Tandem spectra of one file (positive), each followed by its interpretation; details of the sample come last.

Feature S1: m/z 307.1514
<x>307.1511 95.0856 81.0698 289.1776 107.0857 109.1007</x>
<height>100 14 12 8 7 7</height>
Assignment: Tentative composition C15H24NaO5+. Observed at 4.3 min.
Ranked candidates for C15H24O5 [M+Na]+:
- COC(=O)CC12CCC3(OO1)C(C)(C)CCCC3(C)O2 0.12
- not listed 0.88
Peak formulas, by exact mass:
- 81.0698 = C6H9+
- 95.0856 = C7H11+
- 107.0857 = C8H11+
- 109.1007 = C8H13+
- 307.1511 = C15H24NaO5+ (precursor)

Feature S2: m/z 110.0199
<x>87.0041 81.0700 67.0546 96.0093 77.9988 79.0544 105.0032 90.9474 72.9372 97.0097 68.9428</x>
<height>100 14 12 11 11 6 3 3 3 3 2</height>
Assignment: Formula: undetermined. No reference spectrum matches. Observed at 4.3 min.

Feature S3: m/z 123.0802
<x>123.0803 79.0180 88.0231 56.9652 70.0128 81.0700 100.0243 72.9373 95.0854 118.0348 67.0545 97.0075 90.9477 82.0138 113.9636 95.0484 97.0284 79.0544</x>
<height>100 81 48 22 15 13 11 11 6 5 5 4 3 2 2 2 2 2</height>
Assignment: Ion C8H11O+, likely [M+H]+ of C8H10O; structure open. Observed at 4.3 min.

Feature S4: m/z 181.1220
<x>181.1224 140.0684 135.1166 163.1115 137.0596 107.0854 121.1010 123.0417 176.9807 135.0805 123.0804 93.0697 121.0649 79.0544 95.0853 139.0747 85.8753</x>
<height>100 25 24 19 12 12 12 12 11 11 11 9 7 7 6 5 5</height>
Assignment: Tentatively Dihydroactinidiolide, CC1(C)CCCC2(C)OC(=O)C=C12 (C11H16O2, [M+H]+). Observed at 4.4 min.
Ranked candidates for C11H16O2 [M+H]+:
- Dihydroactinidiolide, CC1(C)CCCC2(C)OC(=O)C=C12 0.62
- 3,4-dimethyl-1-oxaspiro[4.5]dec-3-en-2-one, CC1=C(C)C2(CCCCC2)OC1=O 0.07
- CC1=C(C)C2(C)CC(=O)OC2(C)C1 0.03
- not listed 0.28
Peak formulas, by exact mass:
- 79.0544 = C6H7+
- 93.0697 = C7H9+
- 95.0853 = C7H11+
- 107.0854 = C8H11+
- 121.0649 = C8H9O+
- 121.1010 = C9H13+
- 123.0804 = C8H11O+
- 135.0805 = C9H11O+
- 135.1166 = C10H15+
- 137.0596 = C8H9O2+
- 139.0747 = C8H11O2+
- 163.1115 = C11H15O+
- 181.1224 = C11H17O2+ (precursor)

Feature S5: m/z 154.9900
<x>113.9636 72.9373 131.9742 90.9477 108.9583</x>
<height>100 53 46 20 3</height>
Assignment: Likely inorganic or metal-containing ion. Observed at 4.4 min.

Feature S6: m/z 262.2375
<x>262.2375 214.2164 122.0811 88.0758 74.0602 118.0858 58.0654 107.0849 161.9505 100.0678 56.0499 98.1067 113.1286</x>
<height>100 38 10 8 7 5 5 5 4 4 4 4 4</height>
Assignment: [M+H]+ of C14H31NO3; a weak lead is N,N-bis(2-hydroxyethyl)decan-1-amine oxide, CCCCCCCCCC[N+]([O-])(CCO)CCO or something close to it. Observed at 4.4 min.
Ranked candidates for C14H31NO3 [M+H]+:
- N,N-bis(2-hydroxyethyl)decan-1-amine oxide, CCCCCCCCCC[N+]([O-])(CCO)CCO 0.62
- not listed 0.38
Peak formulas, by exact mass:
- 56.0499 = C3H6N+
- 58.0654 = C3H8N+
- 74.0602 = C3H8NO+
- 88.0758 = C4H10NO+
- 107.0849 = C8H11+
- 118.0858 = C5H12NO2+
- 122.0811 = C4H12NO3+
- 214.2164 = C13H28NO+
- 262.2375 = C14H32NO3+ (precursor)

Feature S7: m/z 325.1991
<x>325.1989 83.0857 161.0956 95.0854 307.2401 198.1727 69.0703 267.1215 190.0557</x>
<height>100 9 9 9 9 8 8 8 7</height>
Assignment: Tentative composition C21H26NO2+. What was isolated is the M+1 isotope of that ion. Observed at 4.4 min.

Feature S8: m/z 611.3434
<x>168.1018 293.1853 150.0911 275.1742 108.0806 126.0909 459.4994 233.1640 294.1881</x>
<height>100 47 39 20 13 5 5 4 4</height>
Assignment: Ion C33H47N4O7+, likely [M+H]+ of C33H46N4O7; structure open. Likely class: Tetrapyrroles and derivatives. This scan alone may not settle the call. Observed at 4.5 min.
Peak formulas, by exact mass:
- 108.0806 = C7H10N+
- 126.0909 = C7H12NO+
- 150.0911 = C9H12NO+
- 168.1018 = C9H14NO2+
- 233.1640 = C14H21N2O+
- 293.1853 = C16H25N2O3+

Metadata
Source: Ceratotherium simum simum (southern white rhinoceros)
Acquired on: Q Exactive
Sex: male
Material: feces
Extract: methanol-water (1:1)
Method: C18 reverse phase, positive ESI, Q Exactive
Health: healthy
Project: SD Zoo - Rhino fecal samples 2019
